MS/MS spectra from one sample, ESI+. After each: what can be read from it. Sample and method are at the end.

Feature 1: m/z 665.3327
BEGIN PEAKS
ion 97.003: 6 (C3HN2O2+)
ion 549.279: 4
ion 559.270: 86 (C35H35N4O3+ (loss of C4H10O3))
ion 587.265: 15 (C36H35N4O4+ (loss of C3H10O2))
ion 589.735: 4
ion 619.290: 39 (C37H39N4O5+ (loss of C2H6O))
ion 665.332: 100 (C39H45N4O6+ precursor)
END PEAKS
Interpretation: C39H45N4O6+; most likely C39H44N4O6 as [M+H]+. No structure assigned. Likely class: Tetrapyrroles and derivatives. tR 17.8 min.

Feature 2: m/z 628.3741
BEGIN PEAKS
ion 81.070: 5 (C6H9+)
ion 95.086: 5 (C7H11+)
ion 109.101: 5 (C8H13+)
ion 121.101: 3 (C9H13+)
ion 123.117: 3 (C9H15+)
ion 135.117: 4 (C10H15+)
ion 149.132: 4 (C11H17+)
ion 404.123: 6 (C22H18N3O5+)
ion 516.249: 17 (C30H34N3O5+ (loss of C8H16))
ion 628.373: 100 (C38H50N3O5+ precursor)
END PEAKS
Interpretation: [M+H]+ of C38H49N3O5, probably Bemotrizinol, CCCCC(CC)COc1ccc(-c2nc(-c3ccc(OC)cc3)nc(-c3ccc(OCC(CC)CCCC)cc3O)n2)c(O)c1. tR 19.2 min.
Possible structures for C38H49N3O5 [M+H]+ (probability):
  Bemotrizinol, CCCCC(CC)COc1ccc(-c2nc(-c3ccc(OC)cc3)nc(-c3ccc(OCC(CC)CCCC)cc3O)n2)c(O)c1, p=0.71
  other, p=0.29

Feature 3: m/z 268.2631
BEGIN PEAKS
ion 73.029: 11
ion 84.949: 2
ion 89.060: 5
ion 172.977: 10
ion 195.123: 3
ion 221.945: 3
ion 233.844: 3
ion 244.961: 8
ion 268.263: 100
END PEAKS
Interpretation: No confident formula. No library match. tR 19.2 min.

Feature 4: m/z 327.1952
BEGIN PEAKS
ion 89.060: 17
ion 128.053: 6
ion 133.086: 13
ion 160.025: 41
ion 213.128: 5 (C15H17O+ (loss of C6H10O2))
ion 225.127: 20 (C16H17O+ (loss of C5H10O2))
ion 267.174: 100 (C19H23O+ (loss of C2H4O2))
ion 295.169: 27 (C20H23O2+ (loss of CH4O))
ion 327.198: 48 (C21H27O3+ precursor)
END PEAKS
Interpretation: C21H27O3+; most likely C21H26O3 as [M+H]+. No structure assigned. tR 16.0 min.
Possible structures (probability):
  COC(=O)C1(C)CCCC2(C)C1=CC(=O)c1cc(C(C)C)ccc12 as [M+H]+, p=0.44
  COC(=O)C1(C)CCCC2(C)c3ccc(C(C)C)cc3C(=O)C(O)C12 as [M+H-H2O]+, p=0.06
  other, p=0.50

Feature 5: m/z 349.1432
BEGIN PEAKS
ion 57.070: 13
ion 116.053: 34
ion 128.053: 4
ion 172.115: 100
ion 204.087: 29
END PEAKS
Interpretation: No confident formula. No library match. tR 17.5 min.

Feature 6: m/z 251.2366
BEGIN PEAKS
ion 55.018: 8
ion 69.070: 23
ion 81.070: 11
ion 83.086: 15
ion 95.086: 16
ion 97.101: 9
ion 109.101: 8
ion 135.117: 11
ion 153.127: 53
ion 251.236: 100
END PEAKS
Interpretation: By mass alone: 153.127 C10H17O+, 135.117 C10H15+, 109.101 C8H13+, 97.101 C7H13+, 95.086 C7H11+, 83.086 C6H11+. No confident formula. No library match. tR 15.4 min.

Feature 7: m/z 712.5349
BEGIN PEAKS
ion 81.070: 5 (C6H9+)
ion 231.211: 10 (C17H27+)
ion 243.211: 6 (C18H27+)
ion 248.238: 9
ion 260.237: 100 (C18H30N+)
ion 278.247: 10 (C18H32NO+)
ion 514.462: 11 (C34H60NO2+ (loss of C6H14O7))
ion 516.477: 7 (C34H62NO2+ (loss of C6H12O7))
ion 532.471: 68 (C34H62NO3+ (loss of C6H12O6))
ion 694.522: 45
END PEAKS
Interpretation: Tentatively the lipid HexCer 34:3;O3 (C40H73NO9, [M+H]+). tR 18.4 min.

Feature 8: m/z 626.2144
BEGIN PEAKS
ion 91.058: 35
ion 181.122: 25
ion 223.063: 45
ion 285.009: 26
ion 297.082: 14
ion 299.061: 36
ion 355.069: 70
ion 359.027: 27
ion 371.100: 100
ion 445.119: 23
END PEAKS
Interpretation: Likely siloxane background ion. tR 20.1 min.

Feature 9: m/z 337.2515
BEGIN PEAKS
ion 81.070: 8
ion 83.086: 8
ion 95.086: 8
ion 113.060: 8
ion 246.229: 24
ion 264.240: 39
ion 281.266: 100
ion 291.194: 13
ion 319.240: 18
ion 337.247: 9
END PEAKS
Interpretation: Precursor loses H2O to 319.240. By mass alone: 113.060 C6H9O2+, 95.086 C7H11+, 83.086 C6H11+, 81.070 C6H9+. No confident formula. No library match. tR 16.0 min.

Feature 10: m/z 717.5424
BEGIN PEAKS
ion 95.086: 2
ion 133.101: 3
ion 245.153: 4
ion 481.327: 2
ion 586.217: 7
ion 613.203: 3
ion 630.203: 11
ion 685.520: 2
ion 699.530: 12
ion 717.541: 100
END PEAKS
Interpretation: By mass alone: 133.101 C10H13+, 95.086 C7H11+. No confident formula. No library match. tR 21.0 min.

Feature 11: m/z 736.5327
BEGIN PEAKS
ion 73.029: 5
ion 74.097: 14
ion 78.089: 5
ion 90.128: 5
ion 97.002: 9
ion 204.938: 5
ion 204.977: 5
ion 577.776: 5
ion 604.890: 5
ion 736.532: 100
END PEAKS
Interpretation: The ion is C40H75NNaO9+. This ion alone may not settle the call. tR 21.8 min.

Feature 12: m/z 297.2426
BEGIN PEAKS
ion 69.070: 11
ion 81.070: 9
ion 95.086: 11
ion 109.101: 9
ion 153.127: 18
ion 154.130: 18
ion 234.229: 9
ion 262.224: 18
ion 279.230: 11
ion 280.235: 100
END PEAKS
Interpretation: The ion is C18H33O3+. Much of the strong signal is not assigned to this ion. tR 15.4 min.

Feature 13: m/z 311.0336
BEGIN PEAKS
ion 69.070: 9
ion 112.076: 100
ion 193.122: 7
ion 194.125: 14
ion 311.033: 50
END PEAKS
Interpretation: Formula candidates: C14H13Cl2N2O2+, score 0.30. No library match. tR 14.8 min.

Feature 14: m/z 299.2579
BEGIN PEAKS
ion 81.070: 50 (C6H9+)
ion 83.086: 43 (C6H11+)
ion 95.086: 43 (C7H11+)
ion 97.101: 41 (C7H13+)
ion 155.143: 36 (C10H19O+ (loss of C8H16O2))
ion 246.229: 54
ion 264.240: 75
ion 281.269: 47
ion 282.143: 100
ion 282.250: 39
END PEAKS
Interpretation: C18H35O3+; most likely C18H34O3 as [M+H]+. No structure assigned. Likely class: Fatty Acyls. tR 16.3 min.

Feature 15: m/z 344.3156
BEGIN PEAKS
ion 58.066: 5 (C3H8N+)
ion 88.076: 18 (C4H10NO+)
ion 89.060: 60
ion 133.086: 50
ion 177.111: 17
ion 239.149: 4
ion 326.304: 9
ion 327.201: 100
ion 344.315: 99 (C20H42NO3+ precursor)
END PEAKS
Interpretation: The ion is C20H42NO3+. tR 13.8 min.

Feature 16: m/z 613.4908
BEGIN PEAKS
ion 318.240: 100 (C18H33NNaO2+)
ion 325.145: 18
ion 343.156: 9
END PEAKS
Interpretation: Ion formula probably C36H66N2NaO4+. This ion alone may not settle the call. tR 15.3 min.

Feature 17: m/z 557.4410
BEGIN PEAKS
ion 95.086: 30 (C7H11+)
ion 109.101: 28 (C8H13+)
ion 121.101: 15 (C9H13+)
ion 215.179: 17 (C16H23+)
ion 233.189: 28 (C16H25O+)
ion 251.200: 100 (C16H27O2+)
ion 269.210: 58 (C16H29O3+)
ion 503.409: 46 (C32H55O4+ (loss of 3 H2O))
ion 521.419: 97 (C32H57O5+ (loss of 2 H2O))
ion 539.432: 37
END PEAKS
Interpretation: C32H61O7+; most likely C32H60O7 as [M+H]+. No structure assigned. tR 16.0 min.

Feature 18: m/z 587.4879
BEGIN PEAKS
ion 81.070: 34 (C6H9+)
ion 83.086: 19 (C6H11+)
ion 95.086: 41 (C7H11+)
ion 109.101: 29 (C8H13+)
ion 121.101: 23 (C9H13+)
ion 261.220: 34 (C18H29O+)
ion 279.231: 73 (C18H31O2+)
ion 297.242: 57 (C18H33O3+)
ion 533.455: 40 (C34H61O4+ (loss of 3 H2O))
ion 551.465: 100 (C34H63O5+ (loss of 2 H2O))
END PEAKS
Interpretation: C34H67O7+; most likely C34H66O7 as [M+H]+. No structure assigned. tR 18.5 min.

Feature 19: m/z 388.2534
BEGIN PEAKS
ion 57.070: 25 (C4H9+)
ion 58.074: 8
ion 89.060: 91 (C4H9O2+ from *CCOCCO)
ion 100.076: 4
ion 133.086: 67 (C6H13O3+ from *CCOCCOCCO)
ion 156.138: 18 (C9H18NO+)
ion 157.141: 17
ion 177.112: 21 (C8H17O4+ from *CCOCCOCCOCCO)
ion 221.138: 5
ion 371.227: 100 (C16H35O9+ (loss of NH3))
END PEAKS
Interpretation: [M+NH4]+ of C16H34O9, probably Octaethylene glycol, OCCOCCOCCOCCOCCOCCOCCOCCO. Likely class: Organooxygen compounds. tR 19.0 min.
Possible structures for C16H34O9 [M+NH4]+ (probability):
  Octaethylene glycol, OCCOCCOCCOCCOCCOCCOCCOCCO, p=0.90
  other, p=0.10

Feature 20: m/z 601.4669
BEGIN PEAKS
ion 81.070: 20 (C6H9+)
ion 95.086: 14 (C7H11+)
ion 99.081: 13 (C6H11O+)
ion 121.101: 30 (C9H13+)
ion 135.117: 24 (C10H15+)
ion 259.205: 14 (C18H27O+)
ion 277.216: 74 (C18H29O2+)
ion 295.226: 94 (C18H31O3+)
ion 313.237: 54 (C18H33O4+)
ion 331.247: 100 (C18H35O5+)
END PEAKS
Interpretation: Ion formula probably C34H65O8+. tR 14.3 min.

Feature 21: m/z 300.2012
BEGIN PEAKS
ion 69.070: 6 (C5H9+)
ion 83.086: 7 (C6H11+)
ion 89.060: 69 (C4H9O2+ from *CCOCCO)
ion 95.086: 6 (C7H11+)
ion 133.086: 46 (C6H13O3+ from *CCOCCOCCO)
ion 177.112: 13
ion 265.244: 7
ion 282.270: 6
ion 283.146: 12
ion 283.174: 100 (C12H27O7+ (loss of NH3))
END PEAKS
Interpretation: [M+NH4]+ of C12H26O7, probably Hexaethylene glycol, OCCOCCOCCOCCOCCOCCO. Likely class: Organooxygen compounds. tR 16.2 min.
Possible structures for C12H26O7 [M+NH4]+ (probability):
  Hexaethylene glycol, OCCOCCOCCOCCOCCOCCO, p=0.89
  other, p=0.11

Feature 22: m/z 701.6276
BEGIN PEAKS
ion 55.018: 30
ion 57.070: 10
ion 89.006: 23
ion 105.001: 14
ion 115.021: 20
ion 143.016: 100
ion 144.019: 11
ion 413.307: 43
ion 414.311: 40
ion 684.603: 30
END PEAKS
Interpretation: Precursor loses NH3 to 684.603. No confident formula. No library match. tR 20.9 min.

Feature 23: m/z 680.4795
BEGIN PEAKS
ion 57.070: 5 (C4H9+ from *C(C)(C)C)
ion 81.070: 6 (C6H9+)
ion 107.085: 5 (C8H11+)
ion 109.101: 5 (C8H13+)
ion 121.101: 4 (C9H13+)
ion 439.199: 7
ion 495.265: 75 (C30H40O4P+ (loss of C12H27N))
ion 551.329: 52 (C34H48O4P+ (loss of C8H19N))
ion 607.390: 25 (C38H56O4P+ (loss of C4H11N))
ion 663.452: 100 (C42H64O4P+ (loss of NH3))
END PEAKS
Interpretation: [M+NH4]+ of C42H63O4P, probably Tris(2,4-di-tert-butylphenyl)phosphate, CC(C)(C)c1ccc(OP(=O)(Oc2ccc(C(C)(C)C)cc2C(C)(C)C)Oc2ccc(C(C)(C)C)cc2C(C)(C)C)c(C(C)(C)C)c1. Likely class: Organic phosphoric acids and derivatives. tR 20.7 min.
Possible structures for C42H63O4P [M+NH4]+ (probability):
  Tris(2,4-di-tert-butylphenyl)phosphate, CC(C)(C)c1ccc(OP(=O)(Oc2ccc(C(C)(C)C)cc2C(C)(C)C)Oc2ccc(C(C)(C)C)cc2C(C)(C)C)c(C(C)(C)C)c1, p=0.71
  tris(3,5-ditert-butylphenyl) phosphate, CC(C)(C)c1cc(OP(=O)(Oc2cc(C(C)(C)C)cc(C(C)(C)C)c2)Oc2cc(C(C)(C)C)cc(C(C)(C)C)c2)cc(C(C)(C)C)c1, p=0.04
  other, p=0.25

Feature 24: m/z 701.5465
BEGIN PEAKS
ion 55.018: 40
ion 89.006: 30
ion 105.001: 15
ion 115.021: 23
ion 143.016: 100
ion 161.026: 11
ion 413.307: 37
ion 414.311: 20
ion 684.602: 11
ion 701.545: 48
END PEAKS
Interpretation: No confident formula. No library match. tR 20.9 min.

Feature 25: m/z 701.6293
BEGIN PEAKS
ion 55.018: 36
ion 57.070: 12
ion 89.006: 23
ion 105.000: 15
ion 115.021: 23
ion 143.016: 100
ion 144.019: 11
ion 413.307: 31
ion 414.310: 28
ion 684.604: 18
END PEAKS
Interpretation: Precursor loses NH3 to 684.604. No confident formula. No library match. tR 21.3 min.

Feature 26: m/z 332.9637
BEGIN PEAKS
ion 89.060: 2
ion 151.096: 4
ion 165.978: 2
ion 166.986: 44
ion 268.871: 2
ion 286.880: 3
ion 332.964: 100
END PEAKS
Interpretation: Likely inorganic or metal-containing ion. tR 17.4 min.

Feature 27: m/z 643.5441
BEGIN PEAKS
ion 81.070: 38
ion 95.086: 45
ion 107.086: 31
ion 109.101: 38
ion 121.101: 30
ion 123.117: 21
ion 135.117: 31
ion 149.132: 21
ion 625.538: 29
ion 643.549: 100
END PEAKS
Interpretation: Formula candidates: C45H71O2+, score 0.69. If C45H71O2+: fragments: 149.132 C11H17+, 135.117 C10H15+, 123.117 C9H15+, 121.101 C9H13+, 109.101 C8H13+, 107.086 C8H11+, 95.086 C7H11+, 81.070 C6H9+. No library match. tR 21.4 min.

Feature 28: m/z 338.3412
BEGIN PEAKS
ion 57.070: 6 (C4H9+)
ion 69.070: 8 (C5H9+)
ion 71.086: 5 (C5H11+)
ion 83.086: 9 (C6H11+)
ion 95.086: 6 (C7H11+)
ion 97.101: 11 (C7H13+)
ion 111.117: 6 (C8H15+)
ion 303.304: 8 (C22H39+ (loss of H2O + NH3))
ion 321.314: 17 (C22H41O+ (loss of NH3))
ion 338.341: 100 (C22H44NO+ precursor)
END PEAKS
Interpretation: C22H44NO+; most likely C22H43NO as [M+H]+. No structure assigned. Likely class: Fatty Acyls. tR 19.9 min.

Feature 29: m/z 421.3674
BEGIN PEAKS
ion 71.086: 5 (C5H11+)
ion 83.049: 12 (C5H7O+)
ion 83.086: 6 (C6H11+)
ion 95.086: 5 (C7H11+)
ion 161.095: 6 (C11H13O+)
ion 189.127: 5 (C13H17O+)
ion 375.361: 16 (C26H47O+ (loss of CH2O2))
ion 385.347: 4 (C27H45O+ (loss of 2 H2O))
ion 403.355: 25
ion 421.367: 100 (C27H49O3+ precursor)
END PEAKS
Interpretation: The ion is C27H49O3+. tR 21.5 min.

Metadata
Organism or sample type: Solanum cladotrichum
Acquired on: Q Exactive Plus
Preparation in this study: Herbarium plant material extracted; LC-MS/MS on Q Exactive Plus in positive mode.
Study design: Herbarium leaf specimens from 15 Solanum species were profiled by untargeted LC-MS/MS. The design is a survey of species chemistry, with no treatment groups.
This injection: method: positive mode, Q Exactive Plus; material: herbarium plant specimen
Study: RFA Herbarium Solanum samples 2018
